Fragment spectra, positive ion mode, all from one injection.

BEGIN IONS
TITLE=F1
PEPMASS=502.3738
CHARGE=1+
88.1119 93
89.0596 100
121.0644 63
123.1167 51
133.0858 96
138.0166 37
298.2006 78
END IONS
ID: Ion formula C27H52NO7+; adduct and structure open. A better scan would help confirm this. Observed at 162 s. Collision energy 30.

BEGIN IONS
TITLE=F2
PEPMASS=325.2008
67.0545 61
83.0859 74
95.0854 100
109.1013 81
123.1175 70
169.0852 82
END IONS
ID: Ion formula probably C18H29O5+. The spectrum may be mixed. Observed at 162 s. Collision energy 30.

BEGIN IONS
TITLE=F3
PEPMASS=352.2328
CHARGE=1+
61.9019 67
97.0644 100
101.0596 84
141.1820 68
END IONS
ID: Ion formula probably C16H34NO7+. Observed at 161 s. Collision energy 30.

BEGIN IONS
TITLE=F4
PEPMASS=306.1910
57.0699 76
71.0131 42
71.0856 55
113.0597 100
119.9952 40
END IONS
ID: Assigned ions: 113.0597 C6H9O2+, 71.0856 C5H11+, 71.0131 C3H3O2+, 57.0699 C4H9+. Ion formula probably C14H28NO6+. The spectrum may be mixed. Observed at 161 s. Collision energy 30.

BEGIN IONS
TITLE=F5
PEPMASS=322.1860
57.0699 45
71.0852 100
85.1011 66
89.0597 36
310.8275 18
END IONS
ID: Ion formula probably C14H28NO7+. This spectrum alone may not be enough to confirm it. The spectrum may be mixed. Observed at 160 s. Collision energy 30.

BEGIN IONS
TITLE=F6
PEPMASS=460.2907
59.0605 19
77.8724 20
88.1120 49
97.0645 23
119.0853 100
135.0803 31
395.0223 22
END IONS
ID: By mass alone: 135.0803 C9H11O+, 119.0853 C9H11+, 97.0645 C6H9O+, 88.1120 C5H14N+, 59.0605 C2H7N2+. No formula scored well. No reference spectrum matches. The spectrum may be mixed. Observed at 160 s. Collision energy 30.

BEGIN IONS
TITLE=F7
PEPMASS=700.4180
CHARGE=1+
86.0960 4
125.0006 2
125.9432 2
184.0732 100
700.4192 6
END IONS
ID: Ion formula probably C36H63NO10P+. This ion alone may not settle the call. Observed at 162 s. Collision energy 30.

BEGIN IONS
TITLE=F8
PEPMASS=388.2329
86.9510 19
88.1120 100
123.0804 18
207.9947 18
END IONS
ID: Ion formula probably C19H34NO7+. This ion alone may not settle the call. The spectrum may be mixed. Observed at 161 s. Collision energy 30.

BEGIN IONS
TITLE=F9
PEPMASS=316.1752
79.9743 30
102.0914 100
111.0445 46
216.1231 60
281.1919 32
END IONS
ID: Ion formula probably C15H26NO6+. A better scan would help confirm this. The spectrum may be mixed. Observed at 162 s. Collision energy 30.

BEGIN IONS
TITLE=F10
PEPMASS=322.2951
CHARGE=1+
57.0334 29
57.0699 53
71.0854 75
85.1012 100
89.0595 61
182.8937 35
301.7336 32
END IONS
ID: C17H40NO4+; most likely C17H36O4 as [M+NH4]+. No structure assigned. The spectrum may be mixed. Observed at 161 s. Collision energy 30.
Structure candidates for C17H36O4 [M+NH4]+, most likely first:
- 2-[2-(2-undecoxyethoxy)ethoxy]ethanol, CCCCCCCCCCCOCCOCCOCCO (0.28)
- 2-[2-[2-(8-methyldecoxy)ethoxy]ethoxy]ethanol, CCC(C)CCCCCCCOCCOCCOCCO (0.12)
- 2-[2-[2-(4-methyldecoxy)ethoxy]ethoxy]ethanol, CCCCCCC(C)CCCOCCOCCOCCO (0.04)
- 2-[2-[2-(9-methyldecoxy)ethoxy]ethoxy]ethanol, CC(C)CCCCCCCCOCCOCCOCCO (0.04)
- none of these (0.52)

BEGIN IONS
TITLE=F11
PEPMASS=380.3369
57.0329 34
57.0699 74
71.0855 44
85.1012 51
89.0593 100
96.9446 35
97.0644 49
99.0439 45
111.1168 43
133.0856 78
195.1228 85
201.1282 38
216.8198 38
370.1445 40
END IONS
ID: Fragments: 195.1228 C8H19O5+, 85.1012 C6H13+, 57.0699 C4H9+. Tentatively 3,6,9,12-Tetraoxatetracosan-1-ol, CCCCCCCCCCCCOCCOCCOCCOCCO or a related isomer (C20H42O5, [M+NH4]+). The spectrum may be mixed. Observed at 162 s. Collision energy 30.
Structure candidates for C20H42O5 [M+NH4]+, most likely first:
- 3,6,9,12-Tetraoxatetracosan-1-ol, CCCCCCCCCCCCOCCOCCOCCOCCO (0.69)
- none of these (0.31)

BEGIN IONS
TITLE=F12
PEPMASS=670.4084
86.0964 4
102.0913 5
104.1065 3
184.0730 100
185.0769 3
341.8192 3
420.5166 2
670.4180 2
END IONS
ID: Ion formula probably C35H61NO9P+. A better scan would help confirm this. Observed at 160 s. Collision energy 30.

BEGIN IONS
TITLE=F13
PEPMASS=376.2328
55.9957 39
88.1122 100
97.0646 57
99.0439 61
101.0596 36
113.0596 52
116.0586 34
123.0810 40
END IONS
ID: Fragments: 99.0439 C5H7O2+, 88.1122 C5H14N+. Ion formula probably C18H34NO7+. Observed at 161 s. Collision energy 30.

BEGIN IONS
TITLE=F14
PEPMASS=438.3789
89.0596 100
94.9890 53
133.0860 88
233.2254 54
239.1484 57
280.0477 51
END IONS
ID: Ion formula probably C23H52NO6+. The spectrum may be mixed. Observed at 160 s. Collision energy 30.
Structure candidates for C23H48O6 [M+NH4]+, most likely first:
- 2-[2-[2-[2-(2-tridecoxyethoxy)ethoxy]ethoxy]ethoxy]ethanol, CCCCCCCCCCCCCOCCOCCOCCOCCOCCO (0.10)
- none of these (0.90)

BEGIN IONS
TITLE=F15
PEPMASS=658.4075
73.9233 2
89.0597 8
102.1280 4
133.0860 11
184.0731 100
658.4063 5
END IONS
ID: A weak lead: PS O-28:4, C34H60NO9P, [M+H]+. Observed at 160 s. Collision energy 30.

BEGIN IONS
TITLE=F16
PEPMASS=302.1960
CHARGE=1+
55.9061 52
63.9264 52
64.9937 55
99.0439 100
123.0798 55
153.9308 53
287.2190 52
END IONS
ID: Ion formula probably C15H28NO5+. Observed at 161 s. Collision energy 30.

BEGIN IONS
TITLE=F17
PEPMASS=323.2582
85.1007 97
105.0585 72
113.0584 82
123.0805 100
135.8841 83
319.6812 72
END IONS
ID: Ion formula C20H35O3+; adduct and structure open. A better scan would help confirm this. The spectrum may be mixed. Observed at 160 s. Collision energy 30.

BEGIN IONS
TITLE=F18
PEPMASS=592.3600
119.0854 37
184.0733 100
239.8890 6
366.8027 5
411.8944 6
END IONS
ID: Ion formula probably C29H55NO9P+. A better scan would help confirm this. Observed at 160 s. Collision energy 30.

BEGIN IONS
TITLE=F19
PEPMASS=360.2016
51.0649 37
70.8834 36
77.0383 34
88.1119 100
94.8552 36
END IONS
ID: Ion formula probably C17H30NO7+. A better scan would help confirm this. The spectrum may be mixed. Observed at 162 s. Collision energy 30.

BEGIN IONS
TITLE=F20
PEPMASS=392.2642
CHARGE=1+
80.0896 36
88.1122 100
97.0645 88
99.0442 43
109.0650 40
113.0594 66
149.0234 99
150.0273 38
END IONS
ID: Ion formula probably C19H38NO7+. The spectrum may be mixed. Observed at 161 s. Collision energy 30.

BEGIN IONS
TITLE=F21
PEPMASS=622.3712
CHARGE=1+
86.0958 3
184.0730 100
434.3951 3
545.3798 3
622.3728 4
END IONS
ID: Probably PC 22:2;O2, C30H56NO10P, as [M+H]+. Observed at 161 s. Collision energy 30.

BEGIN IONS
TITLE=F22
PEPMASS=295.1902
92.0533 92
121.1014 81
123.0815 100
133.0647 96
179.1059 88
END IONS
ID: Fragments: 179.1059 C11H15O2+, 133.0647 C9H9O+, 121.1014 C9H13+. Ion formula probably C17H27O4+. The spectrum may be mixed. Observed at 160 s. Collision energy 30.
Structure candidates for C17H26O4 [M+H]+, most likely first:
- 3-(2,2-dimethylbutanoyloxy)adamantane-1-carboxylic acid, CCC(C)(C)C(=O)OC12CC3CC(C1)CC(C(=O)O)(C3)C2 (0.18)
- CCC(C)(C)C(=O)OC1CC2CC1C1(COC3(CO3)C1)C2 (0.05)
- none of these (0.77)

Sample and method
Sample origin: Caenorhabditis elegans
MS platform: Thermo Orbitrap ID-X Tribrid
Genotype: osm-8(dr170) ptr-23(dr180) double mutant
Medium: NGM plates with OP50, 51 mM NaCl
Method: positive mode lipidomics, C18
Material: whole worms (day 1 adults)
Time: day 1 adult
Run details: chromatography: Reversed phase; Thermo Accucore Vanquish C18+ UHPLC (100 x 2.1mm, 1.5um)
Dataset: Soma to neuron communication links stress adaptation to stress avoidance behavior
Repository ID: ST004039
